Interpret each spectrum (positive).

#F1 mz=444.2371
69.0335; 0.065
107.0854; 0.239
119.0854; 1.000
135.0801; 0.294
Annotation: Candidate ion formulas, none certain: C25H34NO6+ 0.71. Under C25H34NO6+: main product ions: 135.0801 C9H11O+, 119.0854 C9H11+, 107.0854 C8H11+, 69.0335 C4H5O+. Retention 399 s.

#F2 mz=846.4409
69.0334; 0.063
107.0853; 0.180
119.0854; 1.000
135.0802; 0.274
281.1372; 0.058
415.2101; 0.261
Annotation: By mass alone: 135.0802 C9H11O+, 119.0854 C9H11+, 107.0853 C8H11+, 69.0334 C4H5O+. Retention 399 s.

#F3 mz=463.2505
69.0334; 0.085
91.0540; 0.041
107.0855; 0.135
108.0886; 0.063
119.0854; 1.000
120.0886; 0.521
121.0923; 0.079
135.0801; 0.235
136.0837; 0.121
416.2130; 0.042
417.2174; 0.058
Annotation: By mass alone: 135.0801 C9H11O+, 119.0854 C9H11+, 107.0855 C8H11+, 69.0334 C4H5O+. Retention 399 s.

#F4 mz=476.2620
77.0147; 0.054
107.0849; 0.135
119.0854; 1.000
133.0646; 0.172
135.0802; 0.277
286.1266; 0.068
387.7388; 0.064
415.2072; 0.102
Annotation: Tentative composition C26H38NO7+. This scan alone may not settle the call. (p = 0.57). Retention 400 s.
Annotated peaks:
  m/z 135.0802 C9H11O+
  m/z 133.0646 C9H9O+
  m/z 119.0854 C9H11+
  m/z 107.0849 C8H11+

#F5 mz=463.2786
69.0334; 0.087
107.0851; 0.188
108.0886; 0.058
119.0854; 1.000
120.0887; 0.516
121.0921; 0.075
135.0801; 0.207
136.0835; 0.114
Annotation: By mass alone: 135.0801 C9H11O+, 119.0854 C9H11+, 107.0851 C8H11+, 69.0334 C4H5O+. Retention 400 s.

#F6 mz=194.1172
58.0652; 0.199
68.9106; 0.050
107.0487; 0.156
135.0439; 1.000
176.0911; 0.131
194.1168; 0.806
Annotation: [M]+ of C11H16NO2; best candidate, uncertain: (4-carboxyphenyl)methyl-trimethylazanium, C[N+](C)(C)Cc1ccc(C(=O)O)cc1. (p = 0.57). Retention 402 s.
Chance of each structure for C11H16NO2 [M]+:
  0.57 (4-carboxyphenyl)methyl-trimethylazanium, C[N+](C)(C)Cc1ccc(C(=O)O)cc1
  0.06 (3-carboxyphenyl)methyl-trimethylazanium, C[N+](C)(C)Cc1cccc(C(=O)O)c1
  0.37 something else
Annotated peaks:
  m/z 194.1168 precursor
  m/z 135.0439 C8H7O2+ (loss of C3H9N)
  m/z 107.0487 C7H7O+ (loss of C4H9NO)
  m/z 58.0652 C3H8N+

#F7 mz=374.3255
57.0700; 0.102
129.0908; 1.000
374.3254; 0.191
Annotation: Tentative composition C21H44NO4+. This scan alone may not settle the call. (p = 0.81). Retention 403 s.
Annotated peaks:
  m/z 374.3254 precursor
  m/z 129.0908 C7H13O2+
  m/z 57.0700 C4H9+

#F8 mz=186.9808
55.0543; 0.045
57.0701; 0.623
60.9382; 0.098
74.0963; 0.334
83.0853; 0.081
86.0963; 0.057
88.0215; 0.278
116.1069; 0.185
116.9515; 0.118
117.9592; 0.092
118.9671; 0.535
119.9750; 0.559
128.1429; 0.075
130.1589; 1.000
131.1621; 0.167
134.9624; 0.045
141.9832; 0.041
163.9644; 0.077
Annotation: Reads as inorganic or metal-containing ion. This scan alone may not settle the call. (p = 0.78). Retention 408 s.

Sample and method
Sample origin: Homo sapiens
Instrument: Q Exactive
Treatment: after Trikafta
Clinical group: cystic fibrosis
Title: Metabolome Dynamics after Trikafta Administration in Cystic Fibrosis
Tags: Cystic fibrosis, TRIKAFTA
